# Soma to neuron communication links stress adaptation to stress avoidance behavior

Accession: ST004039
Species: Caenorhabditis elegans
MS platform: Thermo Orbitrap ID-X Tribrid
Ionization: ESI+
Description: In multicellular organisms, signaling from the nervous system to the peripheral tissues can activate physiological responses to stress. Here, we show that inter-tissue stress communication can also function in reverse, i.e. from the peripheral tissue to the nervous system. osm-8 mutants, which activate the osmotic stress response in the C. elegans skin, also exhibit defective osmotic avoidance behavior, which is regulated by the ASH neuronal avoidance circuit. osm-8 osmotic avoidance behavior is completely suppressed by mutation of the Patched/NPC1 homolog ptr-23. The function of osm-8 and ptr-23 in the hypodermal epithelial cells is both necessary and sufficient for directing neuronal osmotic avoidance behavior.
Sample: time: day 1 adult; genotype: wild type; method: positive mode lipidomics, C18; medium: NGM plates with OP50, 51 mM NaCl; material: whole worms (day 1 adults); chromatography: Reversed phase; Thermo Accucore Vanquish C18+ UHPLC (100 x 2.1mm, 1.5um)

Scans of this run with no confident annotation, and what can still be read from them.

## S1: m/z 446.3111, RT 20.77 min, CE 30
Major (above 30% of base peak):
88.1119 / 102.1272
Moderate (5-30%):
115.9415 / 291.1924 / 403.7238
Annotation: Small ions: 102.1272 C6H16N+, 88.1119 C5H14N+. Ranked ion formulas (unconfirmed): C23H44NO7+ (58% of fragment height).

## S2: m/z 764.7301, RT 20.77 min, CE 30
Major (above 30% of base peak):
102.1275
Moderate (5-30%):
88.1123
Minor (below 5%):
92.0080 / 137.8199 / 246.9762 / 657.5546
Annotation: Small ions: 102.1275 C6H16N+, 88.1123 C5H14N+.

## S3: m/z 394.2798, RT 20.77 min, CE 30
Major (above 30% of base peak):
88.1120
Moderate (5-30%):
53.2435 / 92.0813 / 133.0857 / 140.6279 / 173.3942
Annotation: Ion formula probably C19H40NO7+. This scan alone may not settle the call. (p = 0.83).
Peak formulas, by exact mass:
  133.0857 C6H13O3+
  88.1120 C5H14N+

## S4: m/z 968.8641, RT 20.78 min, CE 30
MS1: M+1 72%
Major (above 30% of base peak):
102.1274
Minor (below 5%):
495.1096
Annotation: Ion formula probably C62H114NO6+. This scan alone may not settle the call. (p = 0.89)

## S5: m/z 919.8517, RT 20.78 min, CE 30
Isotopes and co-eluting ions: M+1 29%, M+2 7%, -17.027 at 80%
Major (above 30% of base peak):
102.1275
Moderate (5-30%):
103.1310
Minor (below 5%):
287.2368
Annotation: Composition C58H112NO6+; not identified further. The selected precursor is its M+1 isotope peak. (p = 0.90)

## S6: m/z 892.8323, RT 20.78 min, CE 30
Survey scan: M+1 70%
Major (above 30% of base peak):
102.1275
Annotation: Ion formula probably C56H110NO6+. Likely class: Glycerolipids. (p = 0.75)

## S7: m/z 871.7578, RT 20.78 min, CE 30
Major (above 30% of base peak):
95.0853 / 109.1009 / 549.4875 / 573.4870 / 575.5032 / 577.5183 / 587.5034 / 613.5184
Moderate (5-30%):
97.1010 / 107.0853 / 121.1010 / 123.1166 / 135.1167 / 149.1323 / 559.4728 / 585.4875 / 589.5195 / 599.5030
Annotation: Ion formula probably C55H100NO6+.

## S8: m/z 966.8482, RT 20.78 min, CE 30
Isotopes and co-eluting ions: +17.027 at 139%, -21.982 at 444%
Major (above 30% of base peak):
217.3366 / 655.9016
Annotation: Ion formula probably C62H112NO6+. This scan alone may not settle the call. Some main peaks are unassigned, so the spectrum may be mixed.

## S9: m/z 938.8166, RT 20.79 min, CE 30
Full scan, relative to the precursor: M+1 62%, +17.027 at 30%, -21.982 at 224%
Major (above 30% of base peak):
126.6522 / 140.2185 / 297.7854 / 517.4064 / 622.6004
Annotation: Ion formula probably C60H108NO6+. This scan alone may not settle the call. Some main peaks are unassigned, so the spectrum may be mixed.

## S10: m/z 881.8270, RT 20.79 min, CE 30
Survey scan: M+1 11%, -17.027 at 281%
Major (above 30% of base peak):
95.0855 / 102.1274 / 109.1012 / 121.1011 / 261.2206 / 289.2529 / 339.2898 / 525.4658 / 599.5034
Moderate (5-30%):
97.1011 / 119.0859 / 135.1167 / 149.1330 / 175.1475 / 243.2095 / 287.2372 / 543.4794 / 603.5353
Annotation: Ion formula probably C54H109N2O6+. Another ion of the same compound would help confirm this. (p = 0.88).
Peak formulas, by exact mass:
  339.2898 C21H39O3+
  289.2529 C20H33O+
  287.2372 C20H31O+
  261.2206 C18H29O+
  243.2095 C18H27+
  175.1475 C13H19+
  149.1330 C11H17+
  135.1167 C10H15+
  121.1011 C9H13+
  119.0859 C9H11+
  109.1012 C8H13+
  102.1274 C6H16N+
  97.1011 C7H13+
  95.0855 C7H11+

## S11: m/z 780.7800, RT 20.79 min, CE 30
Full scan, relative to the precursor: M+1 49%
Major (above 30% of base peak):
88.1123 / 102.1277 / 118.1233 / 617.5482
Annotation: Ion formula probably C50H102NO4+. (p = 0.70)

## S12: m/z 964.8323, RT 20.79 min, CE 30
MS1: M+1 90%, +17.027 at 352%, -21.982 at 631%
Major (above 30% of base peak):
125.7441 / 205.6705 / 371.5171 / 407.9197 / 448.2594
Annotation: Ion formula probably C62H110NO6+. This scan alone may not settle the call. Some main peaks are unassigned, so the spectrum may be mixed.

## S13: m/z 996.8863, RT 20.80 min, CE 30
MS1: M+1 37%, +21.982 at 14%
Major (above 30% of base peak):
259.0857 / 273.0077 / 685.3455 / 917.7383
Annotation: Ion formula probably C64H116NO6+. The selected precursor is its M+2 isotope peak.

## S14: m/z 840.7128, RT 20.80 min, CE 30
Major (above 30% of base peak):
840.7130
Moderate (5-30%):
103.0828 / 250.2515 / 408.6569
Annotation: Ion formula probably C52H96NaO6+. The selected precursor is its M+1 isotope peak.

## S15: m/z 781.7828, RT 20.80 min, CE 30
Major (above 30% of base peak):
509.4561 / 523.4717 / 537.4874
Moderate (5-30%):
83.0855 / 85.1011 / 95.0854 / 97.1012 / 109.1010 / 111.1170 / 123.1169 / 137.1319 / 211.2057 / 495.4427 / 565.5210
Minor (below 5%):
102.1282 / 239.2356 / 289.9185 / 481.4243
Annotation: Ion formula probably C50H102NO4+. The selected precursor is its M+1 isotope peak.

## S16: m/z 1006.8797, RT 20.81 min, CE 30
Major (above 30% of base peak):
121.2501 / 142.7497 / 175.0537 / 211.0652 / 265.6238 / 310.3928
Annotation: Ion formula probably C65H116NO6+. This scan alone may not settle the call. Some main peaks are unassigned, so the spectrum may be mixed.

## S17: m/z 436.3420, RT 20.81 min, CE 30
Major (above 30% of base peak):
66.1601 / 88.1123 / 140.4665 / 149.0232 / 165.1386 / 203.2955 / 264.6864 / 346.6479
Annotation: Ion formula probably C26H46NO4+. Some main peaks are unassigned, so the spectrum may be mixed.

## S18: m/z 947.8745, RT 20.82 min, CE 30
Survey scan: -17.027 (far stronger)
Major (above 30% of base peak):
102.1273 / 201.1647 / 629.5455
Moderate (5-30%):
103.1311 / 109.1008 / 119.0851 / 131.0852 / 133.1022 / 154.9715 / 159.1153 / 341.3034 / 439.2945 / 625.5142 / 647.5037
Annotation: Small ions: 131.0852 C10H11+, 119.0851 C9H11+, 109.1008 C8H13+, 102.1273 C6H16N+.

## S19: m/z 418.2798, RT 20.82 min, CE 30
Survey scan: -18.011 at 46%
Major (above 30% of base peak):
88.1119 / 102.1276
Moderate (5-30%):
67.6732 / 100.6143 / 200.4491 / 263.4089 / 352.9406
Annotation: Ion formula probably C21H40NO7+. This scan alone may not settle the call. (p = 0.81).
Peak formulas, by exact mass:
  102.1276 C6H16N+
  88.1119 C5H14N+

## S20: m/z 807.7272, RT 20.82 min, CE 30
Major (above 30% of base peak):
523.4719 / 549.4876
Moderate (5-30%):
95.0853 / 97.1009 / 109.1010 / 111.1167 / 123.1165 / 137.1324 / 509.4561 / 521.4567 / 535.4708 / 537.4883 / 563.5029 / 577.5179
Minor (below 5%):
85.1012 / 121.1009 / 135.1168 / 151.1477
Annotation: Ion formula probably C50H96NO6+.

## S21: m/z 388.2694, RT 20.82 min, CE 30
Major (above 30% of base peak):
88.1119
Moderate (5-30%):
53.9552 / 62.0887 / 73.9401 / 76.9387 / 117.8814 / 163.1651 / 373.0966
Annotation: Ion formula probably C20H38NO6+. Some main peaks are unassigned, so the spectrum may be mixed.

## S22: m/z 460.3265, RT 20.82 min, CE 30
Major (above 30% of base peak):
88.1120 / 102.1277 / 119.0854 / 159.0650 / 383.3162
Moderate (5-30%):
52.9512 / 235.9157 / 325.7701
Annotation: Small ions: 159.0650 C7H11O4+, 119.0854 C9H11+, 102.1277 C6H16N+, 88.1120 C5H14N+. Ranked ion formulas (unconfirmed): C24H46NO7+ (61% of fragment height).

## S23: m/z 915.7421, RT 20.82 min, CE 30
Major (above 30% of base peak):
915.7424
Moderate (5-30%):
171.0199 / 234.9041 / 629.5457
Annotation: Ion formula probably C58H100NaO6+. (p = 0.72).
Peak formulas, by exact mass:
  915.7424 C58H100NaO6+ (precursor)
  629.5457 C39H74NaO4+

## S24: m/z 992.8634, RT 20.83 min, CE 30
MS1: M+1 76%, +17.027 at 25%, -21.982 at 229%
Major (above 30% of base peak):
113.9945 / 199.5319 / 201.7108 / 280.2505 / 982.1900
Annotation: Ion formula probably C64H114NO6+. This scan alone may not settle the call. Some main peaks are unassigned, so the spectrum may be mixed.

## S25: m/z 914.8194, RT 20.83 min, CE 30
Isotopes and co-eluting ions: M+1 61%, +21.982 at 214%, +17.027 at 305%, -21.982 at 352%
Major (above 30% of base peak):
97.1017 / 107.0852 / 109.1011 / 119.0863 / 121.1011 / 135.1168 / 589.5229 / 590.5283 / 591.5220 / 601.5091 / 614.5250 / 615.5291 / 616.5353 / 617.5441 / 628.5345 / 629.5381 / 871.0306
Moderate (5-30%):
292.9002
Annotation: Composition C58H108NO6+; not identified further. Likely class: Glycerolipids. (p = 0.97).
Peak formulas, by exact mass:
  629.5381 C40H71NO4+•
  614.5250 C40H70O4+•
  591.5220 C37H69NO4+•
  135.1168 C10H15+
  121.1011 C9H13+
  119.0863 C9H11+
  109.1011 C8H13+
  107.0852 C8H11+
  97.1017 C7H13+
